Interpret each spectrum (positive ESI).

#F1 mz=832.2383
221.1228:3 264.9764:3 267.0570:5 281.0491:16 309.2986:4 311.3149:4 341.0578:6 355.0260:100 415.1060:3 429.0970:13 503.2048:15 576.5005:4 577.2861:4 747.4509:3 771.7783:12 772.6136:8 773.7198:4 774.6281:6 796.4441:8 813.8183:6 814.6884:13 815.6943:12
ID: Likely siloxane background ion. A better scan would help confirm this. RT = 1419 s

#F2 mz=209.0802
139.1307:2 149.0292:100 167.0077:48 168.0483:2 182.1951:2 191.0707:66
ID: Best ion formula, uncertain: C11H13O4+. A better scan would help confirm this. Some main peaks are unassigned, so the spectrum may be mixed. RT = 1448 s

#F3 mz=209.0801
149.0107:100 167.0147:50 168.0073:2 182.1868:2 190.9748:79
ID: Best ion formula, uncertain: C11H13O4+. A better scan would help confirm this. Some main peaks are unassigned, so the spectrum may be mixed. RT = 1416 s

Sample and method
Acquired on: LTQ Velos ETD
Method: LC-MS/MS lipidomics positive mode
Run type: blank
Dataset: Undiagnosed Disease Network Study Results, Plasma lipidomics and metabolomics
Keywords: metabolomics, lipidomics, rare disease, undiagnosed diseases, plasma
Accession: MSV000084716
